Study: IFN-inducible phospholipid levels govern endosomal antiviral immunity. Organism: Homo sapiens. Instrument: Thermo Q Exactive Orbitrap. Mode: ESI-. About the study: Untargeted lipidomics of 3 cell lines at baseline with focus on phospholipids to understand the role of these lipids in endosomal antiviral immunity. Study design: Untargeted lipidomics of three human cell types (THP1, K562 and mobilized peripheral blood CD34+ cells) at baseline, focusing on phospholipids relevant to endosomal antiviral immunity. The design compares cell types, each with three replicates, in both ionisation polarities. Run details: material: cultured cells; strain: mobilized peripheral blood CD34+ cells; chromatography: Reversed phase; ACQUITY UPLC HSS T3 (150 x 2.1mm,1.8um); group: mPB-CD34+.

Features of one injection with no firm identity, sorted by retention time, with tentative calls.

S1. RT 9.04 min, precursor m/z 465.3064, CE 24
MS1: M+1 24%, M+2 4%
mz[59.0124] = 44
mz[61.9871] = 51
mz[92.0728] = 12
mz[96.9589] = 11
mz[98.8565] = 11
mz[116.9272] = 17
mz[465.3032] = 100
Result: Ion formula probably C27H45O4S-.

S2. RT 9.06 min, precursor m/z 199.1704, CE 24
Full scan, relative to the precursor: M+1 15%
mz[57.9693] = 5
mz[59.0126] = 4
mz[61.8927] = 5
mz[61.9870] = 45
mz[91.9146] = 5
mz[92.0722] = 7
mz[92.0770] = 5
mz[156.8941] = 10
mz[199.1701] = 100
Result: Reads as inorganic or metal-containing ion. (p = 0.80)

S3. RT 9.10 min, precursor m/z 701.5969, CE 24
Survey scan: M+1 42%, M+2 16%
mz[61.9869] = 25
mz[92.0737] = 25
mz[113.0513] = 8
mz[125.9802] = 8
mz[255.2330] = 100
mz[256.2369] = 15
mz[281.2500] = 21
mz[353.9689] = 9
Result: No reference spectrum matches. Formula candidates: C41H81O8- (27% of fragment height).

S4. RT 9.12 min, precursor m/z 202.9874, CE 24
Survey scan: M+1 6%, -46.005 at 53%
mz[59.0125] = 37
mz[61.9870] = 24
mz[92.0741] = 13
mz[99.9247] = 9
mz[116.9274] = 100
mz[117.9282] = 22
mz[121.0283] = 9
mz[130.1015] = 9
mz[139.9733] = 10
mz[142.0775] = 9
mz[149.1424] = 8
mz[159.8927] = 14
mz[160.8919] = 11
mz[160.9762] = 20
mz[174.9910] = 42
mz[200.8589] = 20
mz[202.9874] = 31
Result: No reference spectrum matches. No confident formula. Precursor loses CO to 174.9910, C2H2O to 160.9762.

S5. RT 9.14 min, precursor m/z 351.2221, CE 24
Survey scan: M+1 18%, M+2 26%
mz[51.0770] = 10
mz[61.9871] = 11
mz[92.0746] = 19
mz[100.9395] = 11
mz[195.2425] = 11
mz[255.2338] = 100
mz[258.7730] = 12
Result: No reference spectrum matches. Formula candidates: C17H35O5S- (32% of fragment height).

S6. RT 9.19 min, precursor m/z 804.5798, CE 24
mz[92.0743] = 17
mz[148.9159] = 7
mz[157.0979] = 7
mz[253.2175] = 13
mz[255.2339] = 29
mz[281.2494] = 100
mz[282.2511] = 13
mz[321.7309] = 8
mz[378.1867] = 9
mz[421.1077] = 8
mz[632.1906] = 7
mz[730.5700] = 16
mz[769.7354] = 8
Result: Lipid PC 34:1 (C42H82NO8P, [M+HCOO]-); chains and positions are not fixed. A better scan would help confirm this. (p = 0.93) The spectrum may be mixed.
Fragment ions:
  253.2175: C16H29O2-
  255.2339: C16H31O2-
  281.2494: C18H33O2-

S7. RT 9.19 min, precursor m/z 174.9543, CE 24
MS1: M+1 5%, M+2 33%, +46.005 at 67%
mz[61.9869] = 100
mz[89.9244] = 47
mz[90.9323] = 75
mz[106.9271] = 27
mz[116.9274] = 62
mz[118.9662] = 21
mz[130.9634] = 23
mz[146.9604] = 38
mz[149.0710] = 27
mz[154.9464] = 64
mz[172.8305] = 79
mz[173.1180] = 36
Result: Reads as inorganic or metal-containing ion. (p = 0.80)

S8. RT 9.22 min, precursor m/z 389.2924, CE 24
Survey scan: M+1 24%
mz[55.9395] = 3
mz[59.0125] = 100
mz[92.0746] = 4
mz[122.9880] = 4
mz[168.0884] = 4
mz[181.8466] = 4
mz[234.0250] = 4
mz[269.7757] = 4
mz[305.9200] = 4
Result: Ion formula probably C21H41O6-.

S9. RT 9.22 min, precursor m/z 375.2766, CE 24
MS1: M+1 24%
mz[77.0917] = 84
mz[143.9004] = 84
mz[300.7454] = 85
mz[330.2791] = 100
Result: Ion formula probably C20H39O6-. Much of the strong signal is not assigned to this ion.

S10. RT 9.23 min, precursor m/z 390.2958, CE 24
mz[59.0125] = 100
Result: Ion formula probably C21H41O6-. What was isolated is the M+1 isotope of that ion.

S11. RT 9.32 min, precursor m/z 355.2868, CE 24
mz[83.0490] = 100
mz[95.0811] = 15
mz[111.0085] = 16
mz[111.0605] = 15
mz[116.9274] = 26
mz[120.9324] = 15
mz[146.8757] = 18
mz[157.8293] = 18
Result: Ion formula probably C21H39O4-. The spectrum may be mixed.

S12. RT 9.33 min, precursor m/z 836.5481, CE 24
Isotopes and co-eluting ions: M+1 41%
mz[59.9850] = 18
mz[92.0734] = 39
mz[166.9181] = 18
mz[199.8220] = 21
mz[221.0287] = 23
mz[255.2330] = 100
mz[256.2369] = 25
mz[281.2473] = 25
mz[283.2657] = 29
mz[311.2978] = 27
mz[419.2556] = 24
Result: A weak lead: PS 40:5, C46H80NO10P, [M-H]-.

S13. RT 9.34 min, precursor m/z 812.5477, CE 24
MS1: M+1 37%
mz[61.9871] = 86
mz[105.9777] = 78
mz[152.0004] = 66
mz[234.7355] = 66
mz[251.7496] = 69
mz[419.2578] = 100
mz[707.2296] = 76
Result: Ion formula probably C44H79NO10P-.

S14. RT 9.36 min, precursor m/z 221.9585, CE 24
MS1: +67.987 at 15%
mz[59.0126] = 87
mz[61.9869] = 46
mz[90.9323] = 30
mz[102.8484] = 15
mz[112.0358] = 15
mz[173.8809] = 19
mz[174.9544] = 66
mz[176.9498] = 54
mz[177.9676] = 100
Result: Reads as inorganic or metal-containing ion. (p = 0.80)

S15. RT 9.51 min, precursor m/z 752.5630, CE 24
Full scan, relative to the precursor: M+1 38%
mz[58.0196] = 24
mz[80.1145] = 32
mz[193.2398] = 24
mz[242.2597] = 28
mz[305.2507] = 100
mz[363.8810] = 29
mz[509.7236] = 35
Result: Ion formula probably C43H79NO7P-. Much of the strong signal is not assigned to this ion.

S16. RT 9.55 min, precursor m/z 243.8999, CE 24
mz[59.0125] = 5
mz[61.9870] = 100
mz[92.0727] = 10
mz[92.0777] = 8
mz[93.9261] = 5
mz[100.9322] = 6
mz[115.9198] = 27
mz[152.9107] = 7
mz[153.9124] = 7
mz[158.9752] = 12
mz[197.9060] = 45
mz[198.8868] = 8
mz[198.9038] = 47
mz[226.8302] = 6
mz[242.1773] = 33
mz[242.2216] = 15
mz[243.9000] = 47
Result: Reads as inorganic or metal-containing ion. (p = 0.80)

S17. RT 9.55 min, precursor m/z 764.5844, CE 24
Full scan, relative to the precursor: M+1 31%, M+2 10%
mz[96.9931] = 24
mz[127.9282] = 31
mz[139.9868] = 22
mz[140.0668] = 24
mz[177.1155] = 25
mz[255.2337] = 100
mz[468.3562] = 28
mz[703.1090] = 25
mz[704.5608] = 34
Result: Likely formula C39H80NO7P ([M+CH3COO]-, ion C41H83NO9P-). Class: Glycerophospholipids. (p = 0.74).
Fragment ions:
  96.9931: C4HO3-
  177.1155: C11H15NO-•
  255.2337: C16H31O2-
  704.5608: C39H79NO7P-

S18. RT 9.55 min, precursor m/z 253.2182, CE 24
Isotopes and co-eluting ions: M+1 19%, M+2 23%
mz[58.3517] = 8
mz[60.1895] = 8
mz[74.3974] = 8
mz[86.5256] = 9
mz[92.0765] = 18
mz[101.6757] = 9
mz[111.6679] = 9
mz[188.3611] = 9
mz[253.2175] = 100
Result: Ion formula probably C16H29O2-. A better scan would help confirm this.

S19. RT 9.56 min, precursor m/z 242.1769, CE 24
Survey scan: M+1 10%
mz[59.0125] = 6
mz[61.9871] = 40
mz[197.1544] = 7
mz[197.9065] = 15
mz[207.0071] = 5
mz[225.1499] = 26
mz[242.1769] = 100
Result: Composition C13H24NO3-; not identified further. A better scan would help confirm this.

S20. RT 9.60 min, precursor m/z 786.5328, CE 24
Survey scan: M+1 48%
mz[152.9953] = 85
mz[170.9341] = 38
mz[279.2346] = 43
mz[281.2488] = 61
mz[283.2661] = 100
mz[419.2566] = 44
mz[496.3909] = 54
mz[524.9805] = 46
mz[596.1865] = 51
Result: Composition C42H77NO10P-; not identified further. Class: Glycerophospholipids. (p = 0.96).
Fragment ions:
  152.9953: C3H6O5P-
  170.9341: CO8P-
  281.2488: C18H33O2-
  419.2566: C21H40O6P-

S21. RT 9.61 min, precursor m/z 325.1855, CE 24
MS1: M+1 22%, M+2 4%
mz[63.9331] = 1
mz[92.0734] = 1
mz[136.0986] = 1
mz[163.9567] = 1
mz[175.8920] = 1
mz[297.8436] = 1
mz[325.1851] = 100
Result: Composition C18H29O3S-; not identified further. A better scan would help confirm this.

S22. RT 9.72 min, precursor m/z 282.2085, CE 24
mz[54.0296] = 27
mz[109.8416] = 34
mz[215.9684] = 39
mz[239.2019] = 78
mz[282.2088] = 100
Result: Ion formula probably C16H28NO3-. The spectrum may be mixed.
